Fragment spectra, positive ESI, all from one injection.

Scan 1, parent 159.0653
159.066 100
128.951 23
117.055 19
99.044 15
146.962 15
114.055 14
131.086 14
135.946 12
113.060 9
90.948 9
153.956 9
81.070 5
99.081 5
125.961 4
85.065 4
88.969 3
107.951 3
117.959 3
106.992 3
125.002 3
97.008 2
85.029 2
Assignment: Likely formula C7H10O4 ([M+H]+, ion C7H11O4+). Elutes at 5.5 min.

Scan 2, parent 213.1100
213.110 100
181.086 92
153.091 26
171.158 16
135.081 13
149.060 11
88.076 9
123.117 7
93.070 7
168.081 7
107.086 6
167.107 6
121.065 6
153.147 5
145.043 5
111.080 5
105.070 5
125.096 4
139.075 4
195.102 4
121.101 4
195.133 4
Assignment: Tentative composition C9H18NaO4+. Elutes at 5.5 min.

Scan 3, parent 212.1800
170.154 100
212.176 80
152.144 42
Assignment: Formula: undetermined. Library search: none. Elutes at 5.5 min.

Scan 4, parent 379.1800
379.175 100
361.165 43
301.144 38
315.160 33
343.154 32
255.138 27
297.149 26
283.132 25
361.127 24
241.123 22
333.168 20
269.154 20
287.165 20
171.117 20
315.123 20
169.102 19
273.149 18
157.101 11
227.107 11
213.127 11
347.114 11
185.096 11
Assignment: Likely calcium adduct ion: CaC16H34NO4Cl+. Elutes at 5.5 min.

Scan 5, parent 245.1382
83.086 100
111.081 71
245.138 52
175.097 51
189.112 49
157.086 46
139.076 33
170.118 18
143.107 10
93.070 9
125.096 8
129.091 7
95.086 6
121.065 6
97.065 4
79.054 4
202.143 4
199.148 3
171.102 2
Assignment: Likely formula C12H20O5 ([M+H]+, ion C12H21O5+). Elutes at 5.5 min.
Peak formulas, by exact mass: 83.086: C6H11+; 93.070: C7H9+; 95.086: C7H11+; 111.081: C7H11O+; 121.065: C8H9O+; 125.096: C8H13O+; 129.091: C7H13O2+; 139.076: C8H11O2+; 143.107: C8H15O2+; 157.086: C8H13O3+ loss of C4H8O2; 175.097: C8H15O4+ loss of C4H6O; 189.112: C9H17O4+ loss of C3H4O; 245.138: C12H21O5+ (precursor)

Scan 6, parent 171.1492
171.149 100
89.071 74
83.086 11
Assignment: Likely formula C9H18N2O ([M+H]+, ion C9H19N2O+). Elutes at 5.5 min.
Candidates for C9H18N2O [M+H]+, with the chance of each: 2-amino-N-cyclohexylpropanamide, CC(N)C(=O)NC1CCCCC1 0.08; 2-(methylamino)-N-(1-methylcyclopentyl)acetamide, CNCC(=O)NC1(C)CCCC1 0.04; 1-Cyclohexyl-3-ethylurea, CCNC(=O)NC1CCCCC1 0.04; none of these 0.84
Peak formulas, by exact mass: 83.086: C6H11+ loss of C3H8N2O; 89.071: C3H9N2O+ loss of C6H10; 171.149: C9H19N2O+ (precursor)

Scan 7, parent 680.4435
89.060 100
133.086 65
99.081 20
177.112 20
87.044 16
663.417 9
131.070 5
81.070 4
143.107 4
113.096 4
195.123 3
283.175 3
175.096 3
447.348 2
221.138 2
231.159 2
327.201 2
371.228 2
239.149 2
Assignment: Likely formula C30H62O15 ([M+NH4]+, ion C30H66NO15+). Likely class: Organooxygen compounds. Elutes at 5.6 min.
Candidates for C30H62O15 [M+NH4]+, with the chance of each: CCOCCOCCOCCOCCOCCOCCOCCOCCOCCOCCOCCOCCOCCOCCO 0.43; OCCOCCOCCOCCOCCOCCOCCCCOCCOCCOCCOCCOCCOCCOCCO 0.17; none of these 0.40
Peak formulas, by exact mass: 81.070: C6H9+; 87.044: C4H7O2+; 89.060: C4H9O2+; 99.081: C6H11O+; 131.070: C6H11O3+; 133.086: C6H13O3+; 143.107: C8H15O2+; 177.112: C8H17O4+; 663.417: C30H63O15+ loss of NH3

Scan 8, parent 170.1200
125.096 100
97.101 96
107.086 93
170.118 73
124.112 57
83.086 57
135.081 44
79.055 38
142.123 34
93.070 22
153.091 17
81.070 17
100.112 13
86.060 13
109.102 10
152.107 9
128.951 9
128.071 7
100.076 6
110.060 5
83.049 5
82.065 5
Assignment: Likely formula C9H15NO2 ([M+H]+, ion C9H16NO2+). Elutes at 5.6 min.
Peak formulas, by exact mass: 79.055: C6H7+ loss of C3H9NO2; 81.070: C6H9+ loss of C3H7NO2; 82.065: C5H8N+ loss of C4H8O2; 83.049: C5H7O+ loss of C4H9NO; 83.086: C6H11+ loss of C3H5NO2; 86.060: C4H8NO+ loss of C5H8O; 93.070: C7H9+ loss of C2H7NO2; 97.101: C7H13+ loss of C2H3NO2; 100.076: C5H10NO+ loss of C4H6O; 100.112: C6H14N+ loss of C3H2O2; 107.086: C8H11+ loss of CH5NO2; 109.102: C8H13+ loss of CH3NO2; 110.060: C6H8NO+ loss of C3H8O; 124.112: C8H14N+ loss of CH2O2; 125.096: C8H13O+ loss of CH3NO; 128.071: C6H10NO2+ loss of C3H6; 135.081: C9H11O+ loss of H2O + NH3; 142.123: C8H16NO+ loss of CO; 152.107: C9H14NO+ loss of H2O; 153.091: C9H13O2+ loss of NH3; 170.118: C9H16NO2+ (precursor)

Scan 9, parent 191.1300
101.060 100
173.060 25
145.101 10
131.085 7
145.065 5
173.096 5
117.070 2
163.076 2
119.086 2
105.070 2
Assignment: By mass alone: 145.101 C11H13+, 131.085 C10H11+. Formula: undetermined. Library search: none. Elutes at 5.6 min.

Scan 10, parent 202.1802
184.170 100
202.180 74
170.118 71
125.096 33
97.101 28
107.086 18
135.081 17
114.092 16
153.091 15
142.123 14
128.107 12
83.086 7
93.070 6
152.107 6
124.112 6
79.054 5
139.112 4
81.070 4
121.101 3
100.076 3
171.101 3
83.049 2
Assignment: Likely formula C11H23NO2 ([M+H]+, ion C11H24NO2+). Elutes at 5.6 min.
Peak formulas, by exact mass: 79.054: C6H7+; 81.070: C6H9+; 83.086: C6H11+; 93.070: C7H9+; 97.101: C7H13+; 107.086: C8H11+ loss of C3H13NO2; 114.092: C6H12NO+ loss of C5H12O; 124.112: C8H14N+ loss of C3H10O2; 125.096: C8H13O+ loss of C3H11NO; 128.107: C7H14NO+ loss of C4H10O; 139.112: C9H15O+ loss of C2H9NO; 142.123: C8H16NO+ loss of C3H8O; 184.170: C11H22NO+ loss of H2O; 202.180: C11H24NO2+ (precursor)

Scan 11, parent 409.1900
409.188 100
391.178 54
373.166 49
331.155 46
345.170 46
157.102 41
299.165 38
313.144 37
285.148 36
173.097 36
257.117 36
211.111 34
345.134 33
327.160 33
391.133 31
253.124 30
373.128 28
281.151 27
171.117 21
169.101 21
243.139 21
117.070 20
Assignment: Likely calcium adduct ion: CaC17H36NO5Cl+. This scan alone may not settle the call. Elutes at 5.6 min.

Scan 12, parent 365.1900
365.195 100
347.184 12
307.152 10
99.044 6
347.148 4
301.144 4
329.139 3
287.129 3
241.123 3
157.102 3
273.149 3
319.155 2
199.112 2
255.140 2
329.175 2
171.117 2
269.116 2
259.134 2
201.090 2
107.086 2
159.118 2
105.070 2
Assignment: By mass alone: 171.117 C13H15+, 157.102 C12H13+, 107.086 C8H11+, 105.070 C8H9+, 99.044 C5H7O2+. Formula: undetermined. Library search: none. Elutes at 5.6 min.

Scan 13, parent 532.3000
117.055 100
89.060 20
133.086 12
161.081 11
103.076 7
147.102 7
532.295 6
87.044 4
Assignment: Tentatively COC(=O)COCCOCCOCCOCCOCCOCCOCCOCCOCC(=O)OC or a related isomer (C22H42O13, [M+NH4]+). Likely class: Carboxylic acids and derivatives. Elutes at 5.6 min.
Candidates for C22H42O13 [M+NH4]+, with the chance of each: COC(=O)COCCOCCOCCOCCOCCOCCOCCOCCOCC(=O)OC 0.42; O=C(O)CCOCCOCCOCCOCCOCCOCCOCCOCCOCCC(=O)O 0.26; none of these 0.32
Peak formulas, by exact mass: 89.060: C4H9O2+; 103.076: C5H11O2+; 117.055: C5H9O3+; 133.086: C6H13O3+; 147.102: C7H15O3+; 161.081: C7H13O4+; 532.295: C22H46NO13+ (precursor)

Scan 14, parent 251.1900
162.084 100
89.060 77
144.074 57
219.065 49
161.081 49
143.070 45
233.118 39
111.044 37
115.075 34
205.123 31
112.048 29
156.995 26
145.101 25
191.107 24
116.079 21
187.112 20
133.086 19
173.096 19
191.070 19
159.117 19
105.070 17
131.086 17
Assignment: Formula: undetermined. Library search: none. Elutes at 5.7 min.

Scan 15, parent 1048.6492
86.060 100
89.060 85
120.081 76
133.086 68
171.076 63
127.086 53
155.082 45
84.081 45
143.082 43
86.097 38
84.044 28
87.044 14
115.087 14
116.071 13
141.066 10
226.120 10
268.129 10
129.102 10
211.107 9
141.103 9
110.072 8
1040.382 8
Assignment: Tentative composition C46H98NO24+. This scan alone may not settle the call. Elutes at 5.7 min.
Peak formulas, by exact mass: 87.044: C4H7O2+; 89.060: C4H9O2+; 133.086: C6H13O3+; 226.120: C12H18O4+•

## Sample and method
Source given for the study: environmental samples
Acquired on: Q Exactive
Preparation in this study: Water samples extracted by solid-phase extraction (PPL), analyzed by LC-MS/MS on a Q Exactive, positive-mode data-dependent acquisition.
Extract: solid-phase extraction (PPL)
Setting: coral reef, Moorea
Material: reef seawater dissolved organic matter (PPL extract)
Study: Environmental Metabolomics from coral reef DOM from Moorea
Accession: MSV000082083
